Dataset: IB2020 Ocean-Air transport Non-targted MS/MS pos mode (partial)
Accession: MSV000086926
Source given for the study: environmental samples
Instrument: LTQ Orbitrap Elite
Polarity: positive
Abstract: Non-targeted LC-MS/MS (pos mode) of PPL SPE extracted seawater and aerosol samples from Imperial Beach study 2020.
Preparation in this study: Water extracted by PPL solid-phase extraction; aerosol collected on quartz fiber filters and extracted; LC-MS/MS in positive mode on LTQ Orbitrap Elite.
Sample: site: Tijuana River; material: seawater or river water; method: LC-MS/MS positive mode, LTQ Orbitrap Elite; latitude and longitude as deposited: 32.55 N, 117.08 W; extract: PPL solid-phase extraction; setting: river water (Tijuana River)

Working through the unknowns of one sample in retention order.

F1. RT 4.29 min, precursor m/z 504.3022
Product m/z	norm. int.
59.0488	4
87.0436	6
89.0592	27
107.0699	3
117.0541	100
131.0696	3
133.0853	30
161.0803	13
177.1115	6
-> [M+NH4]+ of C21H42O12, probably COC(=O)COCCOCCOCCOCCOCCOCCOCCOCCOCCO. Likely class: Carboxylic acids and derivatives.
Ranked candidates for C21H42O12 [M+NH4]+: 0.79 COC(=O)COCCOCCOCCOCCOCCOCCOCCOCCOCCO | 0.21 other
Annotated peaks: 177.1115 C8H17O4+ | 161.0803 C7H13O4+ | 117.0541 C5H9O3+ | 89.0592 C4H9O2+ | 87.0436 C4H7O2+

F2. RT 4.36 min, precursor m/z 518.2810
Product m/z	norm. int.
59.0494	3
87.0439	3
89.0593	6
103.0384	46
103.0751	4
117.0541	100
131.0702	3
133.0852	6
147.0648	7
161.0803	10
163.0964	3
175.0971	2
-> [M+NH4]+ of C21H40O13; best candidate, uncertain: COC(=O)COCCOCCOCCOCCOCCOCCOCCOCCOCC(=O)O. Likely class: Carboxylic acids and derivatives.
Ranked candidates for C21H40O13 [M+NH4]+: 0.66 COC(=O)COCCOCCOCCOCCOCCOCCOCCOCCOCC(=O)O | 0.34 other
Annotated peaks: 161.0803 C7H13O4+ | 147.0648 C6H11O4+ | 117.0541 C5H9O3+ | 103.0384 C4H7O3+ | 89.0593 C4H9O2+

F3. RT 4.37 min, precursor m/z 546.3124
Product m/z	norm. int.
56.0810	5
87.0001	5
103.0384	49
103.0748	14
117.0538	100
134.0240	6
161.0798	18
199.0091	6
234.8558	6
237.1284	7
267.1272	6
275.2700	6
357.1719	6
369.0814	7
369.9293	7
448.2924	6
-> C23H48NO13+; most likely C23H44O13 as [M+NH4]+. No structure assigned. Likely class: Carboxylic acids and derivatives. A better scan would help confirm this.
Ranked candidates for C23H44O13 [M+NH4]+: 0.30 COC(=O)CCOCCOCCOCCOCCOCCOCCOCCOCCOCC(=O)OC | 0.08 COC(=O)CCOCCOCCOCCOCCOCCOCCOCCOCCOCCC(=O)O | 0.04 COC(=O)COCCOCCOCCOCCOCCOCCOCCOCCOCCOC(C)=O | 0.03 O=CCOCCOCCOCCOCCOCCOCCOCCOCCOCCOCCC(=O)O | 0.55 other
Annotated peaks: 161.0798 C7H13O4+ | 117.0538 C5H9O3+ | 103.0748 C5H11O2+ | 103.0384 C4H7O3+

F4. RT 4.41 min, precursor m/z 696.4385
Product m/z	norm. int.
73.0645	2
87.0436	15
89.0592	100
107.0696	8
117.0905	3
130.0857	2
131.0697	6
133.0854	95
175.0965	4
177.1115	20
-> [M+NH4]+ of C30H62O16, probably HO-PEG15-OH, OCCOCCOCCOCCOCCOCCOCCOCCOCCOCCOCCOCCOCCOCCOCCO. Likely class: Organooxygen compounds.
Ranked candidates for C30H62O16 [M+NH4]+: 0.89 HO-PEG15-OH, OCCOCCOCCOCCOCCOCCOCCOCCOCCOCCOCCOCCOCCOCCOCCO | 0.11 other
Annotated peaks: 177.1115 C8H17O4+ | 131.0697 C6H11O3+ | 107.0696 C4H11O3+ | 89.0592 C4H9O2+ | 87.0436 C4H7O2+

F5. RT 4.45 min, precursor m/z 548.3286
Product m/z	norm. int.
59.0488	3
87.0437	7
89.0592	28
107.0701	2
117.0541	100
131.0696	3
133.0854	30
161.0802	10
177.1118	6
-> [M+NH4]+ of C23H46O13, probably COC(=O)COCCOCCOCCOCCOCCOCCOCCOCCOCCOCCO. Likely class: Carboxylic acids and derivatives.
Ranked candidates for C23H46O13 [M+NH4]+: 0.73 COC(=O)COCCOCCOCCOCCOCCOCCOCCOCCOCCOCCO | 0.04 O=C(O)CCOCCOCCOCCOCCOCCOCCOCCOCCOCCOCCO | 0.23 other
Annotated peaks: 177.1118 C8H17O4+ | 161.0802 C7H13O4+ | 117.0541 C5H9O3+ | 89.0592 C4H9O2+ | 87.0437 C4H7O2+

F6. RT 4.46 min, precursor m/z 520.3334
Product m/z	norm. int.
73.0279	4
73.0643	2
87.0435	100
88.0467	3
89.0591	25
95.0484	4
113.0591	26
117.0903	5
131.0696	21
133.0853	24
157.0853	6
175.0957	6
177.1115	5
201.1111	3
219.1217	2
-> [M+NH4]+ of C22H46O12, probably undecaethylene glycol, OCCOCCOCCOCCOCCOCCOCCOCCOCCOCCOCCO. Likely class: Organooxygen compounds.
Ranked candidates for C22H46O12 [M+NH4]+: 0.71 undecaethylene glycol, OCCOCCOCCOCCOCCOCCOCCOCCOCCOCCOCCO | 0.29 other
Annotated peaks: 177.1115 C8H17O4+ | 175.0957 C8H15O4+ | 157.0853 C8H13O3+ | 131.0696 C6H11O3+ | 117.0903 C6H13O2+ | 113.0591 C6H9O2+ | 89.0591 C4H9O2+ | 87.0435 C4H7O2+

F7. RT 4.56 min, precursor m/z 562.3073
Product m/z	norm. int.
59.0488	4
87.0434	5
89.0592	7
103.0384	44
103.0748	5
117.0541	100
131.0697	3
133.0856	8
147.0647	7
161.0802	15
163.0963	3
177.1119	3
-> [M+NH4]+ of C23H44O14; best candidate, uncertain: COC(=O)COCCOCCOCCOCCOCCOCCOCCOCCOCCOCC(=O)O. Likely class: Carboxylic acids and derivatives.
Ranked candidates for C23H44O14 [M+NH4]+: 0.63 COC(=O)COCCOCCOCCOCCOCCOCCOCCOCCOCCOCC(=O)O | 0.37 other
Annotated peaks: 161.0802 C7H13O4+ | 147.0647 C6H11O4+ | 117.0541 C5H9O3+ | 103.0748 C5H11O2+ | 103.0384 C4H7O3+ | 89.0592 C4H9O2+ | 87.0434 C4H7O2+ | 59.0488 C3H7O+

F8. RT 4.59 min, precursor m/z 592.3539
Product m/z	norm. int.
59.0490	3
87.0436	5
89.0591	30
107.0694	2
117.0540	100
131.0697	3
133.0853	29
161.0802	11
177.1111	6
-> [M+NH4]+ of C25H50O14, probably COC(=O)COCCOCCOCCOCCOCCOCCOCCOCCOCCOCCOCCO. Likely class: Carboxylic acids and derivatives.
Ranked candidates for C25H50O14 [M+NH4]+: 0.74 COC(=O)COCCOCCOCCOCCOCCOCCOCCOCCOCCOCCOCCO | 0.26 other
Annotated peaks: 177.1111 C8H17O4+ | 161.0802 C7H13O4+ | 117.0540 C5H9O3+ | 89.0591 C4H9O2+ | 87.0436 C4H7O2+

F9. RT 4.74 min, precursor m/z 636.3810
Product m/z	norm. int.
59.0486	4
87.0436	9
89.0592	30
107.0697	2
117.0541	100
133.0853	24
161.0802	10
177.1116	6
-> [M+NH4]+ of C27H54O15, probably COC(=O)COCCOCCOCCOCCOCCOCCOCCOCCOCCOCCOCCOCCO. Likely class: Carboxylic acids and derivatives.
Ranked candidates for C27H54O15 [M+NH4]+: 0.74 COC(=O)COCCOCCOCCOCCOCCOCCOCCOCCOCCOCCOCCOCCO | 0.06 O=C(O)CCOCCOCCOCCOCCOCCOCCOCCOCCOCCOCCOCCOCCO | 0.20 other
Annotated peaks: 177.1116 C8H17O4+ | 161.0802 C7H13O4+ | 117.0541 C5H9O3+ | 89.0592 C4H9O2+ | 87.0436 C4H7O2+

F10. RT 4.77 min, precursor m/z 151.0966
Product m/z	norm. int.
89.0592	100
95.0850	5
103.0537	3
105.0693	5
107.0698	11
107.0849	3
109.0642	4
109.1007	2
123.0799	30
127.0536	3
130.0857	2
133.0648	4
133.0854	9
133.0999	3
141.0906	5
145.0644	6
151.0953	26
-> [M+H]+ of C6H14O4, probably Triethylene glycol, OCCOCCOCCO. Likely class: Organooxygen compounds.
Ranked candidates for C6H14O4 [M+H]+: 0.77 Triethylene glycol, OCCOCCOCCO | 0.23 other
Annotated peaks: 151.0953 C6H15O4+ precursor | 107.0698 C4H11O3+ (loss of C2H4O) | 89.0592 C4H9O2+ (loss of C2H6O2)

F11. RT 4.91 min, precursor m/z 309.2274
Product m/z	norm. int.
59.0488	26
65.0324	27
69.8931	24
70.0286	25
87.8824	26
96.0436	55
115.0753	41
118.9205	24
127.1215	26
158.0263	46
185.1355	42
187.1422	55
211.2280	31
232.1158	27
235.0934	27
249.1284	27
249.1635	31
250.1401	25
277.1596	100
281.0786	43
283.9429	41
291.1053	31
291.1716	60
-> Composition C15H33O6+; not identified further. A better scan would help confirm this.

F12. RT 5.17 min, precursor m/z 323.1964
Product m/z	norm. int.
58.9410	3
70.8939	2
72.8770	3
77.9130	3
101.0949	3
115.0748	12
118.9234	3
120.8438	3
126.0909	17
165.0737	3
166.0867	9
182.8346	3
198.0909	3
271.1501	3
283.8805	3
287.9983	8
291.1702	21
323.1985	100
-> Low-mass fragments fit 126.0909 C7H12NO+, 115.0748 C6H11O2+. No formula scored well. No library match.

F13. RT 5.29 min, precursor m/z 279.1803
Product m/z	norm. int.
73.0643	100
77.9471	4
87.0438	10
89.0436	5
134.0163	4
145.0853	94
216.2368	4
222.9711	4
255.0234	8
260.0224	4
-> C13H27O6+; most likely C13H26O6 as [M+H]+. No structure assigned.
Annotated peaks: 145.0853 C7H13O3+ | 87.0438 C4H7O2+ | 73.0643 C4H9O+

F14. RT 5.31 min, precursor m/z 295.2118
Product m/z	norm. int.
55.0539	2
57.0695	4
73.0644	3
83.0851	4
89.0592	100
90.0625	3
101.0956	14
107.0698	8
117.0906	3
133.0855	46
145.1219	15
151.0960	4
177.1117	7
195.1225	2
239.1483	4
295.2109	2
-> [M+H]+ of C14H30O6, probably 2-[2-[2-[2-(2-butoxyethoxy)ethoxy]ethoxy]ethoxy]ethanol, CCCCOCCOCCOCCOCCOCCO. Likely class: Organooxygen compounds.
Ranked candidates for C14H30O6 [M+H]+: 0.70 2-[2-[2-[2-(2-butoxyethoxy)ethoxy]ethoxy]ethoxy]ethanol, CCCCOCCOCCOCCOCCOCCO | 0.30 other
Annotated peaks: 295.2109 C14H31O6+ precursor | 177.1117 C8H17O4+ | 145.1219 C8H17O2+ | 107.0698 C4H11O3+ | 101.0956 C6H13O+ | 89.0592 C4H9O2+ | 83.0851 C6H11+ | 57.0695 C4H9+

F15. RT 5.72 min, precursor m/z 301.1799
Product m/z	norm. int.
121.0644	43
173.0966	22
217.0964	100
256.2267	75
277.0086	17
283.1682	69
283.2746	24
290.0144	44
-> C19H25O3+; most likely C19H24O3 as [M+H]+. No structure assigned.

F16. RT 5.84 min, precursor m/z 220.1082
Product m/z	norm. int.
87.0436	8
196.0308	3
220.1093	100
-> C11H14N3O2+; most likely C11H13N3O2 as [M+H]+. No structure assigned. A better scan would help confirm this.
Annotated peaks: 220.1093 C11H14N3O2+ precursor | 87.0436 C4H7O2+
